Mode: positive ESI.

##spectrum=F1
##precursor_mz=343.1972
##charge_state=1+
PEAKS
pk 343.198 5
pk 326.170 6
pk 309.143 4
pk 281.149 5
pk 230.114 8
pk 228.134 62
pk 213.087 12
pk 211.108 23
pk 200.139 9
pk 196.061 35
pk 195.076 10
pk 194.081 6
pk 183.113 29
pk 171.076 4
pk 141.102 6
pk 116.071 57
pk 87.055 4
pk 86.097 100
[M+H]+ of C15H26N4O5; a weak lead is Leu-Asn-Pro, CC(C)CC(N)C(=O)NC(CC(N)=O)C(=O)N1CCCC1C(=O)O or something close to it. Retention 49 s.
Fragment ions: 86.097: C5H12N+; 87.055: C3H7N2O+; 116.071: C5H10NO2+; 141.102: C7H13N2O+; 171.076: C7H11N2O3+; 183.113: C9H15N2O2+; 194.081: C10H12NO3+; 195.076: C9H11N2O3+; 196.061: C9H10NO4+; 200.139: C9H18N3O2+; 211.108: C10H15N2O3+; 213.087: C9H13N2O4+; 228.134: C10H18N3O3+; 230.114: C9H16N3O4+; 281.149: C14H21N2O4+; 326.170: C15H24N3O5+; 343.198: precursor
Structure candidates for C15H26N4O5 [M+H]+, most likely first: Leu-Asn-Pro, CC(C)CC(N)C(=O)NC(CC(N)=O)C(=O)N1CCCC1C(=O)O (0.54); Ile-Asn-Pro, CCC(C)C(N)C(=O)NC(CC(N)=O)C(=O)N1CCCC1C(=O)O (0.08); not listed (0.38)

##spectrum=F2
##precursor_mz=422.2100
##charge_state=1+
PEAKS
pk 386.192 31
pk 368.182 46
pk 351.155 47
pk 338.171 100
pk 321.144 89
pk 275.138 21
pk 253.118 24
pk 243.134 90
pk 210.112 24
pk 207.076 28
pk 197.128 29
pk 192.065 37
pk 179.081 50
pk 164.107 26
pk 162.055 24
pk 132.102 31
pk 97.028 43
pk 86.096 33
Tentative composition C17H32N3O9+. This scan alone may not settle the call. Retention 49 s.
Fragment ions: 86.096: C5H12N+; 97.028: C5H5O2+; 132.102: C6H14NO2+; 162.055: C9H8NO2+; 164.107: C10H14NO+; 179.081: C9H11N2O2+; 192.065: C10H10NO3+; 197.128: C10H17N2O2+; 207.076: C10H11N2O3+; 210.112: C11H16NO3+; 243.134: C11H19N2O4+; 275.138: C15H19N2O3+; 321.144: C16H21N2O5+; 338.171: C16H24N3O5+; 351.155: C17H23N2O6+; 368.182: C17H26N3O6+; 386.192: C17H28N3O7+

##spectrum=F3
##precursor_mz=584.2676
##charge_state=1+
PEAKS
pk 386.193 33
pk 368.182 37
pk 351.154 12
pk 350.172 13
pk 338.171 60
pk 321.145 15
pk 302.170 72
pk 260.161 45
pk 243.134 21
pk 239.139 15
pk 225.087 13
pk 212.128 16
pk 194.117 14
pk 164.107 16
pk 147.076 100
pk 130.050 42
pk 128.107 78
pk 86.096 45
Mass differences fit C12H20O10 to 260.161. By mass alone: 147.076 C5H11N2O3+, 130.050 C5H8NO3+, 86.096 C5H12N+. Retention 49 s.

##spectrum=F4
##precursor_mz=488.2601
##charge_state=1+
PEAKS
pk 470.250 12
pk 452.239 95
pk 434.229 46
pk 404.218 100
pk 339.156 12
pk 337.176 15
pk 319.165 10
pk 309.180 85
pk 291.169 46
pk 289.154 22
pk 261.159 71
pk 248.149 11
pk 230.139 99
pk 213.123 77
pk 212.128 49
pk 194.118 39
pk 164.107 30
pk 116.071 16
C22H38N3O9+; most likely C22H37N3O9 as [M+H]+. No structure assigned. Retention 50 s.
Fragment ions: 116.071: C5H10NO2+; 164.107: C10H14NO+; 194.118: C11H16NO2+; 212.128: C11H18NO3+; 213.123: C10H17N2O3+; 230.139: C11H20NO4+; 248.149: C11H22NO5+; 261.159: C15H21N2O2+; 291.169: C16H23N2O3+; 309.180: C16H25N2O4+; 337.176: C17H25N2O5+; 339.156: C16H23N2O6+; 404.218: C21H30N3O5+; 434.229: C22H32N3O6+; 452.239: C22H34N3O7+; 470.250: C22H36N3O8+
Structure candidates for C22H37N3O9 [M+H]+, most likely first: CC(C)CC(NCC(=O)C(O)C(O)C(O)CO)C(=O)N1CCCC1C(=O)N1CCCC1C(=O)O (in silico) (0.09); CCC(C)C(NCC(=O)C(O)C(O)C(O)CO)C(=O)N1CCCC1C(=O)N1CCCC1C(=O)O (in silico) (0.05); not listed (0.86)

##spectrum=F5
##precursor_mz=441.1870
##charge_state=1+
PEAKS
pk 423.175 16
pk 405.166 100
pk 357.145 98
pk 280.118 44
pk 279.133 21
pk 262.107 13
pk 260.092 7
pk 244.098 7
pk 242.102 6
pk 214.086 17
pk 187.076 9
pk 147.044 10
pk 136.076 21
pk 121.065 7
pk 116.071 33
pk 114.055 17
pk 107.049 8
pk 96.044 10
C20H29N2O9+; most likely C20H28N2O9 as [M+H]+. No structure assigned. Retention 51 s.
Fragment ions: 96.044: C5H6NO+; 107.049: C7H7O+; 114.055: C5H8NO2+; 116.071: C5H10NO2+; 121.065: C8H9O+; 136.076: C8H10NO+; 147.044: C9H7O2+; 187.076: C12H11O2+; 214.086: C13H12NO2+; 242.102: C11H16NO5+; 244.098: C14H14NO3+; 260.092: C14H14NO4+; 262.107: C14H16NO4+; 279.133: C14H19N2O4+; 280.118: C14H18NO5+; 357.145: C19H21N2O5+; 405.166: C20H25N2O7+; 423.175: C20H27N2O8+
Structure candidates for C20H28N2O9 [M+H]+, most likely first: O=C(CNC(Cc1ccc(O)cc1)C(=O)N1CCCC1C(=O)O)C(O)C(O)C(O)CO (in silico) (0.09); O=C(O)C1CCCN1C(=O)C(Cc1ccc(O)cc1)NCC1(O)OC(CO)C(O)C1O (in silico) (0.05); not listed (0.86)

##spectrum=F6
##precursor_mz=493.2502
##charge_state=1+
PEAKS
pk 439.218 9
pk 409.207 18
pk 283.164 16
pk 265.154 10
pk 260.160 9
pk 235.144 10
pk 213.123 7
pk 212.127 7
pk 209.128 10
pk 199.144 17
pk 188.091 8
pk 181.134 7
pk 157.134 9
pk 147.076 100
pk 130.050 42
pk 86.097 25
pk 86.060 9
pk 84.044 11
C20H37N4O10+; most likely C20H36N4O10 as [M+H]+. No structure assigned. Retention 52 s.
Fragment ions: 84.044: C4H6NO+; 86.060: C4H8NO+; 86.097: C5H12N+; 130.050: C5H8NO3+; 147.076: C5H11N2O3+; 157.134: C8H17N2O+; 181.134: C10H17N2O+; 188.091: C8H14NO4+; 199.144: C10H19N2O2+; 209.128: C11H17N2O2+; 212.127: C11H18NO3+; 213.123: C10H17N2O3+; 235.144: C13H19N2O2+; 260.160: C11H22N3O4+; 265.154: C14H21N2O3+; 283.164: C14H23N2O4+; 439.218: C20H31N4O7+
Structure candidates for C20H36N4O10 [M+H]+, most likely first: CC(C)CC(NC(=O)C(C)NCC(=O)C(O)C(O)C(O)CO)C(=O)NC(CCC(N)=O)C(=O)O (in silico) (0.07); CCC(C)C(NC(=O)C(C)NCC(=O)C(O)C(O)C(O)CO)C(=O)NC(CCC(N)=O)C(=O)O (in silico) (0.04); not listed (0.89)

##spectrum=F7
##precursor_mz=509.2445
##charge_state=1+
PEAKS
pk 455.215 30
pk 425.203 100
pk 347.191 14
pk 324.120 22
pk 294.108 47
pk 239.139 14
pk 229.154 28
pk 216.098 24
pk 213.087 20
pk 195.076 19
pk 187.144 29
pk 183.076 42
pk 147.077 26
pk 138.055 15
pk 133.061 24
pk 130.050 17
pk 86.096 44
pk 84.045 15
Tentative composition C20H37N4O11+. This scan alone may not settle the call. Retention 52 s.
Fragment ions: 84.045: C4H6NO+; 86.096: C5H12N+; 130.050: C5H8NO3+; 133.061: C4H9N2O3+; 138.055: C7H8NO2+; 147.077: C5H11N2O3+; 183.076: C8H11N2O3+; 187.144: C9H19N2O2+; 195.076: C9H11N2O3+; 213.087: C9H13N2O4+; 216.098: C8H14N3O4+; 229.154: C11H21N2O3+; 239.139: C12H19N2O3+; 347.191: C14H27N4O6+; 455.215: C20H31N4O8+

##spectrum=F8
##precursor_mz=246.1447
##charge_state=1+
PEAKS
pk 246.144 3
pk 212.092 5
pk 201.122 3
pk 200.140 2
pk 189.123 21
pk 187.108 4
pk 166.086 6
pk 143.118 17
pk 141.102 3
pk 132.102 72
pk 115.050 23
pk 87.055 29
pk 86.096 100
[M+H]+ of C10H19N3O4; a weak lead is Gly-Gly-Leu, CC(C)CC(NC(=O)CNC(=O)CN)C(=O)O or something close to it. Class: Carboxylic acids and derivatives. Retention 52 s.
Fragment ions: 86.096: C5H12N+; 87.055: C3H7N2O+; 115.050: C4H7N2O2+; 132.102: C6H14NO2+; 143.118: C7H15N2O+; 166.086: C9H12NO2+; 189.123: C8H17N2O3+; 246.144: precursor
Structure candidates for C10H19N3O4 [M+H]+, most likely first: Gly-Gly-Leu, CC(C)CC(NC(=O)CNC(=O)CN)C(=O)O (0.61); Gly-Gly-Ile, CCC(C)C(NC(=O)CNC(=O)CN)C(=O)O (0.04); not listed (0.35)

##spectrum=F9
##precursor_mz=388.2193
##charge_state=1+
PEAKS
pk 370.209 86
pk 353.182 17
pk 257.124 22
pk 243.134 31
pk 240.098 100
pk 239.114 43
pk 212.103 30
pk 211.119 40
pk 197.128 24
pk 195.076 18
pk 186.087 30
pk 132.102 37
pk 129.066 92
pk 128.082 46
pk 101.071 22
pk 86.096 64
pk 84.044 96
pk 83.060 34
[M+H]+ of C16H29N5O6; a weak lead is Gln-Gln-Ile, CCC(C)C(NC(=O)C(CCC(N)=O)NC(=O)C(N)CCC(N)=O)C(=O)O or something close to it. Retention 52 s.
Fragment ions: 83.060: C4H7N2+; 84.044: C4H6NO+; 86.096: C5H12N+; 101.071: C4H9N2O+; 128.082: C5H10N3O+; 129.066: C5H9N2O2+; 132.102: C6H14NO2+; 186.087: C7H12N3O3+; 195.076: C9H11N2O3+; 197.128: C10H17N2O2+; 212.103: C9H14N3O3+; 239.114: C10H15N4O3+; 240.098: C10H14N3O4+; 243.134: C11H19N2O4+; 257.124: C10H17N4O4+; 353.182: C16H25N4O5+; 370.209: C16H28N5O5+
Structure candidates for C16H29N5O6 [M+H]+, most likely first: Gln-Gln-Leu, CC(C)CC(NC(=O)C(CCC(N)=O)NC(=O)C(N)CCC(N)=O)C(=O)O (0.28); Gln-Gln-Ile, CCC(C)C(NC(=O)C(CCC(N)=O)NC(=O)C(N)CCC(N)=O)C(=O)O (0.15); not listed (0.57)

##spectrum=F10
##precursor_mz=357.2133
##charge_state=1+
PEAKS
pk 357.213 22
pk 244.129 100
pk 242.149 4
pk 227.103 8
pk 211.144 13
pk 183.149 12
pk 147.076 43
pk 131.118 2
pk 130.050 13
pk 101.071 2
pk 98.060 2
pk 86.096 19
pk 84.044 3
[M+H]+ of C16H28N4O5; a weak lead is Ile-Pro-Gln, CCC(C)C(N)C(=O)N1CCCC1C(=O)NC(CCC(N)=O)C(=O)O or something close to it. Retention 52 s.
Fragment ions: 86.096: C5H12N+; 130.050: C5H8NO3+; 147.076: C5H11N2O3+; 183.149: C10H19N2O+; 211.144: C11H19N2O2+; 227.103: C10H15N2O4+; 244.129: C10H18N3O4+; 357.213: precursor
Structure candidates for C16H28N4O5 [M+H]+, most likely first: Ile-Pro-Gln, CCC(C)C(N)C(=O)N1CCCC1C(=O)NC(CCC(N)=O)C(=O)O (0.12); Leu-Pro-Gln, CC(C)CC(N)C(=O)N1CCCC1C(=O)NC(CCC(N)=O)C(=O)O (0.12); not listed (0.76)

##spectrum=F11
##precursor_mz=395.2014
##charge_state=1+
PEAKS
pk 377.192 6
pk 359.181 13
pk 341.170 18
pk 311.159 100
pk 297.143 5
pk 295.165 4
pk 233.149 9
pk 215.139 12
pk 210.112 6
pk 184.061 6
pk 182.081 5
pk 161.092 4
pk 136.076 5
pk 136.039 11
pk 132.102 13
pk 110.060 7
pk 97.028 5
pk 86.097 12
C16H31N2O9+; most likely C16H30N2O9 as [M+H]+. No structure assigned. Retention 53 s.
Fragment ions: 86.097: C5H12N+; 97.028: C5H5O2+; 110.060: C6H8NO+; 132.102: C6H14NO2+; 136.039: C7H6NO2+; 136.076: C8H10NO+; 161.092: C6H13N2O3+; 182.081: C9H12NO3+; 184.061: C8H10NO4+; 210.112: C11H16NO3+; 215.139: C10H19N2O3+; 233.149: C10H21N2O4+; 295.165: C15H23N2O4+; 297.143: C14H21N2O5+; 311.159: C15H23N2O5+; 341.170: C16H25N2O6+; 359.181: C16H27N2O7+; 377.192: C16H29N2O8+

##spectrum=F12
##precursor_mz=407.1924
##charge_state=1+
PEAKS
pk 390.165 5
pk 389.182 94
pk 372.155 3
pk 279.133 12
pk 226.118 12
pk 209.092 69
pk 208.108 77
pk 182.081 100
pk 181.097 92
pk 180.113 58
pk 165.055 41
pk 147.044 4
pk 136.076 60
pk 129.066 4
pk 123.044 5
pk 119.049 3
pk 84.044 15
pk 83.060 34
[M+H]+ of C19H26N4O6; a weak lead is Gln-Pro-Tyr, NC(=O)CCC(N)C(=O)N1CCCC1C(=O)NC(Cc1ccc(O)cc1)C(=O)O or something close to it. Retention 53 s.
Fragment ions: 83.060: C4H7N2+; 84.044: C4H6NO+; 123.044: C7H7O2+; 129.066: C5H9N2O2+; 136.076: C8H10NO+; 165.055: C9H9O3+; 180.113: C9H14N3O+; 181.097: C9H13N2O2+; 182.081: C9H12NO3+; 208.108: C10H14N3O2+; 209.092: C10H13N2O3+; 226.118: C10H16N3O3+; 279.133: C14H19N2O4+; 389.182: C19H25N4O5+; 390.165: C19H24N3O6+
Structure candidates for C19H26N4O6 [M+H]+, most likely first: Gln-Pro-Tyr, NC(=O)CCC(N)C(=O)N1CCCC1C(=O)NC(Cc1ccc(O)cc1)C(=O)O (0.68); not listed (0.32)

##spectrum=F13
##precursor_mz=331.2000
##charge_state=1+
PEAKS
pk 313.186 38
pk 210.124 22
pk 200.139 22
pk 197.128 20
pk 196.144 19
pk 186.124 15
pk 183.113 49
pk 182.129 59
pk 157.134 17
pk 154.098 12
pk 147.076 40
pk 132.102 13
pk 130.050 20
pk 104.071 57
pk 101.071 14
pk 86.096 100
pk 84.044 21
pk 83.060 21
By mass alone: 147.076 C5H11N2O3+, 130.050 C5H8NO3+, 104.071 C4H10NO2+, 101.071 C4H9N2O+, 86.096 C5H12N+, 84.044 C4H6NO+, 83.060 C4H7N2+. Retention 54 s.

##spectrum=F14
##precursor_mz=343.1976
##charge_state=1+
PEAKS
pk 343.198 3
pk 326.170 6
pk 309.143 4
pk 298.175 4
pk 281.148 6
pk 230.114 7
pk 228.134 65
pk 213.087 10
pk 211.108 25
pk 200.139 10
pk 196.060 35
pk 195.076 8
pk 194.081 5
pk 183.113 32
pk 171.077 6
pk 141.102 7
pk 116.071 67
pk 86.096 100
[M+H]+ of C15H26N4O5; a weak lead is Leu-Asn-Pro, CC(C)CC(N)C(=O)NC(CC(N)=O)C(=O)N1CCCC1C(=O)O or something close to it. Retention 54 s.
Fragment ions: 86.096: C5H12N+; 116.071: C5H10NO2+; 141.102: C7H13N2O+; 171.077: C7H11N2O3+; 183.113: C9H15N2O2+; 194.081: C10H12NO3+; 195.076: C9H11N2O3+; 196.060: C9H10NO4+; 200.139: C9H18N3O2+; 211.108: C10H15N2O3+; 213.087: C9H13N2O4+; 228.134: C10H18N3O3+; 230.114: C9H16N3O4+; 281.148: C14H21N2O4+; 326.170: C15H24N3O5+; 343.198: precursor
Structure candidates for C15H26N4O5 [M+H]+, most likely first: Leu-Asn-Pro, CC(C)CC(N)C(=O)NC(CC(N)=O)C(=O)N1CCCC1C(=O)O (0.54); Ile-Asn-Pro, CCC(C)C(N)C(=O)NC(CC(N)=O)C(=O)N1CCCC1C(=O)O (0.08); not listed (0.38)

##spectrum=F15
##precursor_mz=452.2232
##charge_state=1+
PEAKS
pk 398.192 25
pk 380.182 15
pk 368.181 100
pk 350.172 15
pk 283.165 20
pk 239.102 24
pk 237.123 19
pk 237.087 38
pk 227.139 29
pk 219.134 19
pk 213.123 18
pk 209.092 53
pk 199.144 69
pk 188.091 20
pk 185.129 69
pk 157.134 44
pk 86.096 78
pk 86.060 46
C18H34N3O10+; most likely C18H33N3O10 as [M+H]+. No structure assigned. This scan alone may not settle the call. Retention 55 s.
Fragment ions: 86.060: C4H8NO+; 86.096: C5H12N+; 157.134: C8H17N2O+; 185.129: C9H17N2O2+; 188.091: C8H14NO4+; 199.144: C10H19N2O2+; 209.092: C10H13N2O3+; 213.123: C10H17N2O3+; 219.134: C9H19N2O4+; 227.139: C11H19N2O3+; 237.087: C11H13N2O4+; 237.123: C12H17N2O3+; 239.102: C11H15N2O4+; 283.165: C14H23N2O4+; 350.172: C17H24N3O5+; 368.181: C17H26N3O6+; 380.182: C18H26N3O6+; 398.192: C18H28N3O7+

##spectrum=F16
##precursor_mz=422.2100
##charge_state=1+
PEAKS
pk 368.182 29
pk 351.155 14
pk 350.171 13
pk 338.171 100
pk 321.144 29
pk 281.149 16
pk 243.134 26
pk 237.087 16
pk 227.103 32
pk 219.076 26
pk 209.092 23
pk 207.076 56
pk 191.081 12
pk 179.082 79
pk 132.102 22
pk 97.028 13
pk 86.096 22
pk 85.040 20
Tentative composition C17H32N3O9+. This scan alone may not settle the call. Retention 55 s.
Fragment ions: 85.040: C3H5N2O+; 86.096: C5H12N+; 97.028: C5H5O2+; 132.102: C6H14NO2+; 179.082: C9H11N2O2+; 191.081: C10H11N2O2+; 207.076: C10H11N2O3+; 209.092: C10H13N2O3+; 219.076: C11H11N2O3+; 227.103: C10H15N2O4+; 243.134: C11H19N2O4+; 281.149: C14H21N2O4+; 321.144: C16H21N2O5+; 338.171: C16H24N3O5+; 350.171: C17H24N3O5+; 351.155: C17H23N2O6+; 368.182: C17H26N3O6+

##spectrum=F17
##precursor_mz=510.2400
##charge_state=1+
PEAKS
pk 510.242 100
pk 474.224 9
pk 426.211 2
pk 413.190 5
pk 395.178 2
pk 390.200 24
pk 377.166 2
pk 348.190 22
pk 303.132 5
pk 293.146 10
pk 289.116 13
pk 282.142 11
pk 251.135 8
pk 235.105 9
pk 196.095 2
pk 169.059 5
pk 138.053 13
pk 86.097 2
C22H37N3NaO9+; most likely C22H37N3O9 as [M+Na]+. No structure assigned. Retention 55 s.
Fragment ions: 86.097: C5H12N+; 138.053: C5H9NNaO2+; 169.059: C5H10N2NaO3+; 196.095: C8H15NNaO3+; 235.105: C10H16N2NaO3+; 282.142: C11H21N3NaO4+; 289.116: C13H18N2NaO4+; 293.146: C13H22N2NaO4+; 303.132: C14H20N2NaO4+; 348.190: C16H27N3NaO4+; 395.178: C17H28N2NaO7+; 510.242: precursor
Structure candidates for C22H37N3O9 [M+Na]+, most likely first: CC(C)CC(NCC(=O)C(O)C(O)C(O)CO)C(=O)N1CCCC1C(=O)N1CCCC1C(=O)O (in silico) (0.12); CCC(C)C(NCC(=O)C(O)C(O)C(O)CO)C(=O)N1CCCC1C(=O)N1CCCC1C(=O)O (in silico) (0.06); not listed (0.82)

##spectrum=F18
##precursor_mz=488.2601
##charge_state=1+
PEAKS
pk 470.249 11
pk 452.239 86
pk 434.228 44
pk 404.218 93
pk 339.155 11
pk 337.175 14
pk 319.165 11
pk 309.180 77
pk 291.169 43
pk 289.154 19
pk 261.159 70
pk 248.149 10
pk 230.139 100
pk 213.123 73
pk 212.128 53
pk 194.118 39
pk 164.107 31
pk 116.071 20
C22H38N3O9+; most likely C22H37N3O9 as [M+H]+. No structure assigned. Retention 56 s.
Fragment ions: 116.071: C5H10NO2+; 164.107: C10H14NO+; 194.118: C11H16NO2+; 212.128: C11H18NO3+; 213.123: C10H17N2O3+; 230.139: C11H20NO4+; 248.149: C11H22NO5+; 261.159: C15H21N2O2+; 291.169: C16H23N2O3+; 309.180: C16H25N2O4+; 337.175: C17H25N2O5+; 339.155: C16H23N2O6+; 404.218: C21H30N3O5+; 434.228: C22H32N3O6+; 452.239: C22H34N3O7+; 470.249: C22H36N3O8+
Structure candidates for C22H37N3O9 [M+H]+, most likely first: CC(C)CC(NCC(=O)C(O)C(O)C(O)CO)C(=O)N1CCCC1C(=O)N1CCCC1C(=O)O (in silico) (0.09); CCC(C)C(NCC(=O)C(O)C(O)C(O)CO)C(=O)N1CCCC1C(=O)N1CCCC1C(=O)O (in silico) (0.05); not listed (0.86)

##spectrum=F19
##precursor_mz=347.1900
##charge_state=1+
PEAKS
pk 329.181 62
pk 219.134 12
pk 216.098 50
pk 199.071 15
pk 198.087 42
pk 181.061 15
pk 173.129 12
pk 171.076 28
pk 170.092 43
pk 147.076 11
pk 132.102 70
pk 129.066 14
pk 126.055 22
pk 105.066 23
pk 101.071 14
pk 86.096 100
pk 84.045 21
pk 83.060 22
Tentative composition C14H27N4O6+. This scan alone may not settle the call. Retention 56 s.
Fragment ions: 83.060: C4H7N2+; 84.045: C4H6NO+; 86.096: C5H12N+; 101.071: C4H9N2O+; 105.066: C3H9N2O2+; 126.055: C6H8NO2+; 129.066: C5H9N2O2+; 132.102: C6H14NO2+; 147.076: C5H11N2O3+; 170.092: C7H12N3O2+; 171.076: C7H11N2O3+; 173.129: C8H17N2O2+; 181.061: C8H9N2O3+; 198.087: C8H12N3O3+; 199.071: C8H11N2O4+; 216.098: C8H14N3O4+; 219.134: C9H19N2O4+; 329.181: C14H25N4O5+

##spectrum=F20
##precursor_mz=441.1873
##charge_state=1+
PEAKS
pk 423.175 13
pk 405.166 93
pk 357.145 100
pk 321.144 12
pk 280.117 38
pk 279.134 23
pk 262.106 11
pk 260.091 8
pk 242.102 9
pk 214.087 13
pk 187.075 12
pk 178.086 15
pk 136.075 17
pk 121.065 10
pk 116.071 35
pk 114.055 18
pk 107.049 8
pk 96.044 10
C20H29N2O9+; most likely C20H28N2O9 as [M+H]+. No structure assigned. Retention 57 s.
Fragment ions: 96.044: C5H6NO+; 107.049: C7H7O+; 114.055: C5H8NO2+; 116.071: C5H10NO2+; 121.065: C8H9O+; 136.075: C8H10NO+; 178.086: C10H12NO2+; 187.075: C12H11O2+; 214.087: C13H12NO2+; 242.102: C11H16NO5+; 260.091: C14H14NO4+; 262.106: C14H16NO4+; 279.134: C14H19N2O4+; 280.117: C14H18NO5+; 321.144: C16H21N2O5+; 357.145: C19H21N2O5+; 405.166: C20H25N2O7+; 423.175: C20H27N2O8+
Structure candidates for C20H28N2O9 [M+H]+, most likely first: O=C(CNC(Cc1ccc(O)cc1)C(=O)N1CCCC1C(=O)O)C(O)C(O)C(O)CO (in silico) (0.09); O=C(O)C1CCCN1C(=O)C(Cc1ccc(O)cc1)NCC1(O)OC(CO)C(O)C1O (in silico) (0.05); not listed (0.86)

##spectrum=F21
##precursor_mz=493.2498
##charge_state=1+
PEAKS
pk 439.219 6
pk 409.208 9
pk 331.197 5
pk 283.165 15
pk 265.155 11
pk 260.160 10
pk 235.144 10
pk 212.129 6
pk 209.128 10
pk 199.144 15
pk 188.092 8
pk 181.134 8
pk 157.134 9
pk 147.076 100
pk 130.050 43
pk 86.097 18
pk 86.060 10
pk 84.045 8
C20H37N4O10+; most likely C20H36N4O10 as [M+H]+. No structure assigned. Retention 58 s.
Fragment ions: 84.045: C4H6NO+; 86.060: C4H8NO+; 86.097: C5H12N+; 130.050: C5H8NO3+; 147.076: C5H11N2O3+; 157.134: C8H17N2O+; 181.134: C10H17N2O+; 188.092: C8H14NO4+; 199.144: C10H19N2O2+; 209.128: C11H17N2O2+; 212.129: C11H18NO3+; 235.144: C13H19N2O2+; 260.160: C11H22N3O4+; 265.155: C14H21N2O3+; 283.165: C14H23N2O4+; 331.197: C14H27N4O5+; 439.219: C20H31N4O7+
Structure candidates for C20H36N4O10 [M+H]+, most likely first: CC(C)CC(NC(=O)C(C)NCC(=O)C(O)C(O)C(O)CO)C(=O)NC(CCC(N)=O)C(=O)O (in silico) (0.07); CCC(C)C(NC(=O)C(C)NCC(=O)C(O)C(O)C(O)CO)C(=O)NC(CCC(N)=O)C(=O)O (in silico) (0.04); not listed (0.89)

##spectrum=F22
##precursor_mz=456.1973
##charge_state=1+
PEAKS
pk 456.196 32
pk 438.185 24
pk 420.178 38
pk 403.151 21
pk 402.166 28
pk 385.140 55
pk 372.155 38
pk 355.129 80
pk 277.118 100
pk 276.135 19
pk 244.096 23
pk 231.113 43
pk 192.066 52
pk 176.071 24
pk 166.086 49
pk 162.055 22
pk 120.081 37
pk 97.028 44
Likely metal adduct ion. Retention 58 s.

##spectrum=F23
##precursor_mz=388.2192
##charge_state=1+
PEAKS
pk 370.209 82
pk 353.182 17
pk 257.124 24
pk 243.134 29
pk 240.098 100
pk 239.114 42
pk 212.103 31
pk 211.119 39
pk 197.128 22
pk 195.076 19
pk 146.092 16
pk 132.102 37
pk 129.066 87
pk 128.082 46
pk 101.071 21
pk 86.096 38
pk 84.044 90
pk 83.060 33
[M+H]+ of C16H29N5O6; a weak lead is Gln-Gln-Ile, CCC(C)C(NC(=O)C(CCC(N)=O)NC(=O)C(N)CCC(N)=O)C(=O)O or something close to it. Retention 58 s.
Fragment ions: 83.060: C4H7N2+; 84.044: C4H6NO+; 86.096: C5H12N+; 101.071: C4H9N2O+; 128.082: C5H10N3O+; 129.066: C5H9N2O2+; 132.102: C6H14NO2+; 146.092: C5H12N3O2+; 195.076: C9H11N2O3+; 197.128: C10H17N2O2+; 212.103: C9H14N3O3+; 239.114: C10H15N4O3+; 240.098: C10H14N3O4+; 243.134: C11H19N2O4+; 257.124: C10H17N4O4+; 353.182: C16H25N4O5+; 370.209: C16H28N5O5+
Structure candidates for C16H29N5O6 [M+H]+, most likely first: Gln-Gln-Leu, CC(C)CC(NC(=O)C(CCC(N)=O)NC(=O)C(N)CCC(N)=O)C(=O)O (0.28); Gln-Gln-Ile, CCC(C)C(NC(=O)C(CCC(N)=O)NC(=O)C(N)CCC(N)=O)C(=O)O (0.15); not listed (0.57)

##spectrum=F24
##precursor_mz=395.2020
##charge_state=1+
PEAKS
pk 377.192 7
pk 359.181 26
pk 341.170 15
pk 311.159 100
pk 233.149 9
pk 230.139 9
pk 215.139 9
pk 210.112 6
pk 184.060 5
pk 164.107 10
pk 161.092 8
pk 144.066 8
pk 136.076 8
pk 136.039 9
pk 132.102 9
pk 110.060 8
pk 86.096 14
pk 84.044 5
C16H31N2O9+; most likely C16H30N2O9 as [M+H]+. No structure assigned. Retention 58 s.
Fragment ions: 84.044: C4H6NO+; 86.096: C5H12N+; 110.060: C6H8NO+; 132.102: C6H14NO2+; 136.039: C7H6NO2+; 136.076: C8H10NO+; 144.066: C6H10NO3+; 161.092: C6H13N2O3+; 164.107: C10H14NO+; 184.060: C8H10NO4+; 210.112: C11H16NO3+; 215.139: C10H19N2O3+; 230.139: C11H20NO4+; 233.149: C10H21N2O4+; 311.159: C15H23N2O5+; 341.170: C16H25N2O6+; 359.181: C16H27N2O7+; 377.192: C16H29N2O8+

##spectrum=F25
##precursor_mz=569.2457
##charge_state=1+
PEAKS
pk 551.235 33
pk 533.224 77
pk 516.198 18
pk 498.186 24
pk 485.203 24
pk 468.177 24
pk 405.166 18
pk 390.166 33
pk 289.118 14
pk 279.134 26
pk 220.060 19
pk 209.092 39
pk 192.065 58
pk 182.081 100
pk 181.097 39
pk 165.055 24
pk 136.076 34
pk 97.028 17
C25H37N4O11+; most likely C25H36N4O11 as [M+H]+. No structure assigned. Retention 59 s.
Fragment ions: 97.028: C5H5O2+; 136.076: C8H10NO+; 165.055: C9H9O3+; 181.097: C9H13N2O2+; 182.081: C9H12NO3+; 192.065: C10H10NO3+; 209.092: C10H13N2O3+; 220.060: C11H10NO4+; 279.134: C14H19N2O4+; 289.118: C15H17N2O4+; 390.166: C19H24N3O6+; 405.166: C20H25N2O7+; 468.177: C24H26N3O7+; 498.186: C25H28N3O8+; 516.198: C25H30N3O9+; 533.224: C25H33N4O9+; 551.235: C25H35N4O10+
Structure candidates for C25H36N4O11 [M+H]+, most likely first: NC(=O)CCC(NCC(=O)C(O)C(O)C(O)CO)C(=O)N1CCCC1C(=O)NC(Cc1ccc(O)cc1)C(=O)O (in silico) (0.11); not listed (0.89)

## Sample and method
Sample origin: Zea mays, Bacillus subtilis
Mass spectrometer: Q-Exactive
Preparation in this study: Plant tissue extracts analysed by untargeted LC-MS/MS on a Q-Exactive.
This injection: material: seed; time: time point T1
Data set: Corn Time Laps II
Keywords: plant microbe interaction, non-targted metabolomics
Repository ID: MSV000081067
